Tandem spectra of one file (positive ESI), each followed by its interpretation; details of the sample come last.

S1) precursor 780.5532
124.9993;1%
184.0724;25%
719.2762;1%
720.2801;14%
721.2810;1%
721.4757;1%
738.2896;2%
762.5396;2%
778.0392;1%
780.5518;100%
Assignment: Probably PC 36:5, C44H78NO8P, as [M+H]+. Estimated probability 0.81. Retention 4.8 min.
Fragment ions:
  184.0724 = C5H15NO4P+
  762.5396 = C44H77NO7P+ (H2O lost)
  780.5518 = C44H79NO8P+ (precursor)

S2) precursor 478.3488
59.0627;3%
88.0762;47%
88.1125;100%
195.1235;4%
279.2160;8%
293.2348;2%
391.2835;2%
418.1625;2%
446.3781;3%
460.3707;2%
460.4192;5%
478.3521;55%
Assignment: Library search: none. No confident formula. Low-mass fragments fit 88.1125 C5H14N+, 88.0762 C4H10NO+. Retention 5.0 min.

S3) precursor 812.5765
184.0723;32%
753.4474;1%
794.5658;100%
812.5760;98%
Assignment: Likely formula C45H82NO9P ([M+H]+, ion C45H83NO9P+). Class: Glycerophospholipids. This scan alone may not settle the call. Estimated probability 0.75. Retention 5.1 min.
Fragment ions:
  184.0723 = C5H15NO4P+
  794.5658 = C45H81NO8P+ (H2O lost)
  812.5760 = C45H83NO9P+ (precursor)

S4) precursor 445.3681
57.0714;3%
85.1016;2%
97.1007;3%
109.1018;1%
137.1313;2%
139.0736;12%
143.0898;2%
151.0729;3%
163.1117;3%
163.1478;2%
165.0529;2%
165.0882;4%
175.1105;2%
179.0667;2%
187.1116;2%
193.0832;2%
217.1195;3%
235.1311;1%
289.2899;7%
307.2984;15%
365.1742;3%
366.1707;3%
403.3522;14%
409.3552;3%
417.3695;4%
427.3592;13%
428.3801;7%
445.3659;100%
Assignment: Composition C29H49O3+; not identified further. This scan alone may not settle the call. Retention 5.1 min.

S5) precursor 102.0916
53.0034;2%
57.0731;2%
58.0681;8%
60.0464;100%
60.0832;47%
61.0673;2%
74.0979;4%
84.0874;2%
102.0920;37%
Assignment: Ion formula probably C5H12NO+. Retention 5.1 min.

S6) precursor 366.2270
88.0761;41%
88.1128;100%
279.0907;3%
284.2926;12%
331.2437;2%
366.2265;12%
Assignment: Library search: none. Formula candidates: C20H32NO5+ 0.56. If C20H32NO5+: main product ions: 88.1128 C5H14N+, 88.0761 C4H10NO+. Retention 5.2 min.

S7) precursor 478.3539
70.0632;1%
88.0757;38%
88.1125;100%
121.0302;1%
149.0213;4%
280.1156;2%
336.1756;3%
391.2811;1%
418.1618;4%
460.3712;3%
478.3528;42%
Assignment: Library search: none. Formula candidates: C28H48NO5+ 0.48. Low-mass fragments fit 88.1125 C5H14N+, 88.0757 C4H10NO+. Retention 5.2 min.

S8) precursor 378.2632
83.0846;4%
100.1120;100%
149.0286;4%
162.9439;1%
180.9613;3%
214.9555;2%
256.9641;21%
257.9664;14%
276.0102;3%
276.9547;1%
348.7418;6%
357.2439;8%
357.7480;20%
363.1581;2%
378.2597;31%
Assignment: Likely formula C22H35NO4 ([M+H]+, ion C22H36NO4+). Class: Benzene and substituted derivatives. This scan alone may not settle the call. Estimated probability 0.79. Retention 5.2 min.
Fragment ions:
  100.1120 = C6H14N+
  378.2597 = C22H36NO4+ (precursor)
Ranked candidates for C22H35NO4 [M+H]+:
  CCCCCCCCOC(=O)c1ccccc1C(=O)OCCN(CC)CC 0.14
  not listed 0.86

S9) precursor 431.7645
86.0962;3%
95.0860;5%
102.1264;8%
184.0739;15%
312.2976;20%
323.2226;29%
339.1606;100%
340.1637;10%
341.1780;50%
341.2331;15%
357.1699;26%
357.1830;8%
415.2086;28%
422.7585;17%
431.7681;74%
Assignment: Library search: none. No confident formula. Low-mass fragments fit 102.1264 C6H16N+, 95.0860 C7H11+. Retention 5.2 min.

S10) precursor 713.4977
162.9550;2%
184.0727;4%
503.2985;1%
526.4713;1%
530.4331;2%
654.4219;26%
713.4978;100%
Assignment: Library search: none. Formula candidates: C37H75KN2O6P+ 0.08. Losses from the precursor: C3H9N to 654.4219. Retention 5.2 min.

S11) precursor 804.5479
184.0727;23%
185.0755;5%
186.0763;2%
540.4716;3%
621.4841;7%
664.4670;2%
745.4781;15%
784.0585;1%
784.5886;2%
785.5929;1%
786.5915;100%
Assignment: Ion formula probably C44H80NNaO8P+. Retention 5.3 min.

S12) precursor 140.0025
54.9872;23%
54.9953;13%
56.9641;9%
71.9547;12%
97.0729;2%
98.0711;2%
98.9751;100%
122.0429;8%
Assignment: Likely inorganic or metal-containing ion. Estimated probability 0.80. Retention 5.3 min.

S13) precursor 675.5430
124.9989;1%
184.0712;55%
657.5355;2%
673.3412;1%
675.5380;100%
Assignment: Composition C37H76N2O6P+; not identified further. Retention 5.3 min.

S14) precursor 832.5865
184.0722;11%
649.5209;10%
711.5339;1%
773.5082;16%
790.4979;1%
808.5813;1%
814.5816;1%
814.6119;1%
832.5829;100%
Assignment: Likely formula C46H84NO8P ([M+Na]+, ion C46H84NNaO8P+). Class: Glycerophospholipids. Estimated probability 0.77. Retention 5.6 min.
Fragment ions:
  649.5209 = C43H69O4+
  773.5082 = C43H75NaO8P+ (C3H9N lost)
  832.5829 = C46H84NNaO8P+ (precursor)

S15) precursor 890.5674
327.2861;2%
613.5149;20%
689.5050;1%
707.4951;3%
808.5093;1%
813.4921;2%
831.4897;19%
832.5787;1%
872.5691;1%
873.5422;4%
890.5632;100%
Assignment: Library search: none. No confident formula. Losses from the precursor: NH3 to 873.5422, C3H9N to 831.4897. Retention 5.6 min.

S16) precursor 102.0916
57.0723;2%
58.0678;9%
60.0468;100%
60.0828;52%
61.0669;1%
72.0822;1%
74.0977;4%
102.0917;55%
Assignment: Ion formula probably C5H12NO+. Retention 5.6 min.

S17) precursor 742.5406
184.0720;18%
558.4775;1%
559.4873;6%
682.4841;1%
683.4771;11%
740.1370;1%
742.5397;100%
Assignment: Ion formula probably C41H77NO8P+. This scan alone may not settle the call. Estimated probability 0.66. Retention 5.6 min.
Fragment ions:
  184.0720 = C5H15NO4P+
  559.4873 = C40H63O+
  742.5397 = C41H77NO8P+ (precursor)

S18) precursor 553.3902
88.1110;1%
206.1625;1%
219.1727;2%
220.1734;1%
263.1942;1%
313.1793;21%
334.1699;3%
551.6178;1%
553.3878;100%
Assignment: Likely formula C30H58O5S ([M+Na]+, ion C30H58NaO5S+). Another ion of the same compound would help confirm this. Estimated probability 0.74. Retention 5.8 min.
Fragment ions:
  219.1727 = C15H23O+
  313.1793 = C15H30NaO3S+
  553.3878 = C30H58NaO5S+ (precursor)

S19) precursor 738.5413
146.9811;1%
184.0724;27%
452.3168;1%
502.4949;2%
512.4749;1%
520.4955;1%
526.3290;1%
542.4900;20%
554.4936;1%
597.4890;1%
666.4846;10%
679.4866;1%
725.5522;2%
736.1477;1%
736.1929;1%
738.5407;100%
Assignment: Likely formula C42H76NO7P ([M+H]+, ion C42H77NO7P+). Estimated probability 0.73. Retention 5.9 min.
Fragment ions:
  184.0724 = C5H15NO4P+
  502.4949 = C34H64NO+
  542.4900 = C36H64NO2+
  597.4890 = C39H65O4+
  666.4846 = C38H69NO6P+ (C4H8O lost)
  738.5407 = C42H77NO7P+ (precursor)

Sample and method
Organism or sample type: Ovis aries
Study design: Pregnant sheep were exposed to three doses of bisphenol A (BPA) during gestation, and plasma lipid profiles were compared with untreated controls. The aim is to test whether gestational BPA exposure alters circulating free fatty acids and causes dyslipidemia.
Material: plasma
Treatment: gestational BPA
Dose: medium
Title: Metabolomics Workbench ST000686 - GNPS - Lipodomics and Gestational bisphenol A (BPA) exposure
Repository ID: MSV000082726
